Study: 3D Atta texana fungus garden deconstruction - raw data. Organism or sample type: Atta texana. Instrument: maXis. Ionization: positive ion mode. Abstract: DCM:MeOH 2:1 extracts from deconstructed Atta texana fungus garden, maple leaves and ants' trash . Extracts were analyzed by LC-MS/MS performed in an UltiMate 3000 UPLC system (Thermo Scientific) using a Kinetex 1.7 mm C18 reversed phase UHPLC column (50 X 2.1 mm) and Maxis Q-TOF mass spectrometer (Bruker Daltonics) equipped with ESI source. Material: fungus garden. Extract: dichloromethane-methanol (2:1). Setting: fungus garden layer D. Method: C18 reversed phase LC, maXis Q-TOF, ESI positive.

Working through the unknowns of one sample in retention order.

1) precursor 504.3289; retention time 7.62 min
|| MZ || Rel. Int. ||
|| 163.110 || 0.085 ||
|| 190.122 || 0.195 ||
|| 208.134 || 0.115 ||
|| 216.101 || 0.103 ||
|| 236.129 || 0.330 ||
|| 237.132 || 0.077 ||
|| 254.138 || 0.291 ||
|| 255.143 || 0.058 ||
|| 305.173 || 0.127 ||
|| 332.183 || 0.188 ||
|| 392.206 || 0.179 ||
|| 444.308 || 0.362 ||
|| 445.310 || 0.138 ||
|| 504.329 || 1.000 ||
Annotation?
Tentative composition C27H47NNaO6+. Estimated probability 0.61.
Peaks: 163.110 C9H16NaO+; 190.122 C12H16NO+; 208.134 C12H18NO2+; 216.101 C13H14NO2+; 236.129 C13H18NO3+; 254.138 C13H20NO4+; 305.173 C16H26NaO4+; 332.183 C17H27NNaO4+; 392.206 C19H31NNaO6+; 444.308 C25H43NNaO4+ (C2H4O2 lost); 504.329 C27H47NNaO6+ (precursor)

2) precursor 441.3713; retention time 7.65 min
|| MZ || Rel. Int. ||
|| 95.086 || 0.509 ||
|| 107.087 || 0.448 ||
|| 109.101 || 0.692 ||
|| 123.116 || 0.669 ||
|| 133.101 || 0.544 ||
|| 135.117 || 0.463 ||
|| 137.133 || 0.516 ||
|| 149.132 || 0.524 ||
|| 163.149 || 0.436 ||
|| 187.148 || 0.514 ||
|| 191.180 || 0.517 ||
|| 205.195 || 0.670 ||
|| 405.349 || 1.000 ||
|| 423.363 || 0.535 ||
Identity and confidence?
C30H49O2+; most likely C30H48O2 as [M+H]+. No structure assigned. Class: Prenol lipids. Estimated probability 0.95.
Peaks: 95.086 C7H11+; 109.101 C8H13+; 123.116 C9H15+; 133.101 C10H13+; 135.117 C10H15+; 137.133 C10H17+; 149.132 C11H17+; 163.149 C12H19+; 187.148 C14H19+; 191.180 C14H23+; 205.195 C15H25+; 423.363 C30H47O+ (H2O lost)

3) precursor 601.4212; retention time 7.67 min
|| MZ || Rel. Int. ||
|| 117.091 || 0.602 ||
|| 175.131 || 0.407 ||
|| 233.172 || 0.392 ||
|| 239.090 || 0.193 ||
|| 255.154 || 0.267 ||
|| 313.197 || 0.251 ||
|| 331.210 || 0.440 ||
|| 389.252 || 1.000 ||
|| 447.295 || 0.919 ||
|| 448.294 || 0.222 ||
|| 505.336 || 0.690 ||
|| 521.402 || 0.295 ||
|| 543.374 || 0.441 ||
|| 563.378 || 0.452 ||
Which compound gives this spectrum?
Tentative composition C40H57O4+. A better scan would help confirm this. Much of the strong signal is not assigned to this ion.

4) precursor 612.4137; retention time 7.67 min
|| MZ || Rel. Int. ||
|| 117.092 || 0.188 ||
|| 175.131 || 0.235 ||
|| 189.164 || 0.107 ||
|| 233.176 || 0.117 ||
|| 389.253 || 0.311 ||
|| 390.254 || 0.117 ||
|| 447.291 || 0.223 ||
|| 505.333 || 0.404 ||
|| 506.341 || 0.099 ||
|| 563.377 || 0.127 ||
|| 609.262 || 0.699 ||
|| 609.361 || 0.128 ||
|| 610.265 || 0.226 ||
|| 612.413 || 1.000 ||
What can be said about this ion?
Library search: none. Formula: undetermined. Low-mass fragments fit 117.092 C6H13O2+.

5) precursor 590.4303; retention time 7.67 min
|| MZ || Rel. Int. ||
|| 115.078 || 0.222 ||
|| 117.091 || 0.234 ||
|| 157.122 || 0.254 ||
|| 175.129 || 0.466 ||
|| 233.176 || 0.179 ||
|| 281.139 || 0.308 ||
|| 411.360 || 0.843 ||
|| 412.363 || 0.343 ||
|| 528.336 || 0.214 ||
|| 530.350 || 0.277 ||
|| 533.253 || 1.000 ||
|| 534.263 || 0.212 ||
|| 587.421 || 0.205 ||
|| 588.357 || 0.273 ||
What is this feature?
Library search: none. Formula: undetermined. Low-mass fragments fit 157.122 C9H17O2+.

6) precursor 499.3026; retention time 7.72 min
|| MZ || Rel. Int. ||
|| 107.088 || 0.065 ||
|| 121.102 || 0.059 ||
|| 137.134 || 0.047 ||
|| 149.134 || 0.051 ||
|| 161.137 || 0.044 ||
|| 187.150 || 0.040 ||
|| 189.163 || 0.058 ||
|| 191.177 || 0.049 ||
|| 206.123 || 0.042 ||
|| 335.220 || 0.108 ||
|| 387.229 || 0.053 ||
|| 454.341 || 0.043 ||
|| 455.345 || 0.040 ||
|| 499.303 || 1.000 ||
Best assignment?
Tentative composition C28H44NaO6+.

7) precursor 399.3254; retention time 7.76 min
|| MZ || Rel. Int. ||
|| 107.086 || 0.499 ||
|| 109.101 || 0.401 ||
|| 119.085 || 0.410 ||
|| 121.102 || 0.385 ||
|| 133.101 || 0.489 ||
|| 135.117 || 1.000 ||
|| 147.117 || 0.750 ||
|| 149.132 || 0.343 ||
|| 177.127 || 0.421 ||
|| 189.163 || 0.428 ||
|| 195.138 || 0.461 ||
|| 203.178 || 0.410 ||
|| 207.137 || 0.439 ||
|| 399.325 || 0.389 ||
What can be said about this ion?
Tentative composition C27H43O2+. Estimated probability 0.82.
Peaks: 107.086 C8H11+; 109.101 C8H13+; 119.085 C9H11+; 121.102 C9H13+; 133.101 C10H13+; 135.117 C10H15+; 147.117 C11H15+; 149.132 C11H17+; 177.127 C12H17O+; 195.138 C12H19O2+; 399.325 C27H43O2+ (precursor)

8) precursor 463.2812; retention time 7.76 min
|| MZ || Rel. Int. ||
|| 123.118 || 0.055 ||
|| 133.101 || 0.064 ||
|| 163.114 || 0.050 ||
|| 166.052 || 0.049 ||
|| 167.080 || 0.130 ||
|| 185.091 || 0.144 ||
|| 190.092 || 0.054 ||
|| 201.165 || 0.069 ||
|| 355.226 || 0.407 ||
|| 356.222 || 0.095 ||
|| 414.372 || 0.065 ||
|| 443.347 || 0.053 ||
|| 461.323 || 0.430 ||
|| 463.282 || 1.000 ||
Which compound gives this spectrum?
Tentative composition C28H40NaO4+. A better scan would help confirm this.

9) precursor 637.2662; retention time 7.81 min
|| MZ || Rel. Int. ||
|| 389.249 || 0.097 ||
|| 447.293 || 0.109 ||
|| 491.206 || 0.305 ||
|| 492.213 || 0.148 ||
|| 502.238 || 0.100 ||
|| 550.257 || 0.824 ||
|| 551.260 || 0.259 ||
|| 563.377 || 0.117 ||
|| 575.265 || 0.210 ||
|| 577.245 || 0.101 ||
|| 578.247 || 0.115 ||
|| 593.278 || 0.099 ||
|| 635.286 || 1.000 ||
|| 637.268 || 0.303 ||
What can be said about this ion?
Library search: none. Formula: undetermined. Losses from the precursor: C2H4O2 to 577.245.

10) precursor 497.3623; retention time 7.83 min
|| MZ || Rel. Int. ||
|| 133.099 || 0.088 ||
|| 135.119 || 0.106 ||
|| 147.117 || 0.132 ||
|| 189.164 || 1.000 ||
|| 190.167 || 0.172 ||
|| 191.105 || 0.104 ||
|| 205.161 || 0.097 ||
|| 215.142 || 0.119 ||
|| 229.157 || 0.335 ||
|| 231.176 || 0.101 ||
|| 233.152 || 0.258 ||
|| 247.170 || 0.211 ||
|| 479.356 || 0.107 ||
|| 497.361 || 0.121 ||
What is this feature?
Ion formula C32H49O4+; adduct and structure open. A better scan would help confirm this. Estimated probability 0.98.
Peaks: 147.117 C11H15+; 189.164 C14H21+; 215.142 C15H19O+; 247.170 C16H23O2+; 497.361 C32H49O4+ (precursor)

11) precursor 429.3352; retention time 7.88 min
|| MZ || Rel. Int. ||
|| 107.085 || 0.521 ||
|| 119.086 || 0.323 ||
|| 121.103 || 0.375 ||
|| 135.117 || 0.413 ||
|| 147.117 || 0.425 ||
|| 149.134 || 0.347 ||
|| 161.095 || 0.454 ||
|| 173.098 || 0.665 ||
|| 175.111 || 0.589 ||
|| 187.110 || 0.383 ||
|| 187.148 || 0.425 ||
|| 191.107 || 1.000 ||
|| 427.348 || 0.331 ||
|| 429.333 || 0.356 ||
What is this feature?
C28H45O3+; most likely C28H44O3 as [M+H]+. No structure assigned.

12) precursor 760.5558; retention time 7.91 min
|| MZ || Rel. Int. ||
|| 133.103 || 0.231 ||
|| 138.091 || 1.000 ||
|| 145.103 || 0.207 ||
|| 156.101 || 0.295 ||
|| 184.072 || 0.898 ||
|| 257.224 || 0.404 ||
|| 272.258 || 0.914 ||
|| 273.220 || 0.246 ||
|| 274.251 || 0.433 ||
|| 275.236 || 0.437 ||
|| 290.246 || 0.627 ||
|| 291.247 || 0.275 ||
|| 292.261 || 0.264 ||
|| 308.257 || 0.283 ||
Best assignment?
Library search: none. Formula: undetermined.

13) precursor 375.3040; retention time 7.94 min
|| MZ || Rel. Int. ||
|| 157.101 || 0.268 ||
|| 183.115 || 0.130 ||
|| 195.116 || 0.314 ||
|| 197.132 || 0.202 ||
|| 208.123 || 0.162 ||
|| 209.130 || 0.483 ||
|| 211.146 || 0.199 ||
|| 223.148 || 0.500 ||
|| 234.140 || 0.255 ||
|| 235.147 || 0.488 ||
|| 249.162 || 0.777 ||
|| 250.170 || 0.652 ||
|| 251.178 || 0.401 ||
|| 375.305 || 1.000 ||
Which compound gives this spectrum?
Tentative composition C28H39+. A better scan would help confirm this.

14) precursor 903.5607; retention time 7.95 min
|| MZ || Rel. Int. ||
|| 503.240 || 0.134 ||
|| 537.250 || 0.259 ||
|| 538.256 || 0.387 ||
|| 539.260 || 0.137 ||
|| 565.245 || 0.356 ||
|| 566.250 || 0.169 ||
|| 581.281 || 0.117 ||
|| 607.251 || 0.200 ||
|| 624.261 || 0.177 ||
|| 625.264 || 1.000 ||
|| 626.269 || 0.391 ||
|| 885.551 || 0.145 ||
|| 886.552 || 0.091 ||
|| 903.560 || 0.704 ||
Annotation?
Tentative composition C55H75N4O7+. A better scan would help confirm this. Estimated probability 0.79.
Peaks: 503.240 C29H33N3O5+•; 537.250 C32H33N4O4+; 538.256 C29H36N3O7+; 565.245 C33H33N4O5+; 624.261 C35H36N4O7+•; 625.264 C35H37N4O7+; 885.551 C55H73N4O6+ (H2O lost); 903.560 C55H75N4O7+ (precursor)
Possible structures for C55H74N4O7 [M+H]+ (probability): C=Cc1c(C)c2cc3nc(c4c5nc(cc6[nH]c(cc1[nH]2)c(C)c6CC)C(C)=C5C(=O)OC4(O)C(=O)OC)C(CCC(=O)OCC=C(C)CCCC(C)CCCC(C)CCCC(C)C)C3C: 0.10; C=Cc1c(C)c2cc3nc(c4c5nc(cc6[nH]c(cc1[nH]2)c(C)c6CC)C(C)=C5C1(O)OOC41C(=O)OC)C(CCC(=O)OCC=C(C)CCCC(C)CCCC(C)CCCC(C)C)C3C: 0.05; none of these: 0.85

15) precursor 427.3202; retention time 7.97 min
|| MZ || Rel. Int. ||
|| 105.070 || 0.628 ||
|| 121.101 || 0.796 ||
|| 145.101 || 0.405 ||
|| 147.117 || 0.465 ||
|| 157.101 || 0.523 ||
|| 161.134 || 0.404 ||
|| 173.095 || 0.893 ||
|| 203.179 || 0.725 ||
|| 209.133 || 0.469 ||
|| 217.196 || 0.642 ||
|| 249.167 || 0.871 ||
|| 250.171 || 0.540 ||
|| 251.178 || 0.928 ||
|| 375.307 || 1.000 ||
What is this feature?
Tentative composition C28H43O3+. Estimated probability 0.68.
Peaks: 105.070 C8H9+; 121.101 C9H13+; 145.101 C11H13+; 147.117 C11H15+; 157.101 C12H13+; 203.179 C15H23+; 209.133 C16H17+; 217.196 C16H25+; 250.171 C19H22+•
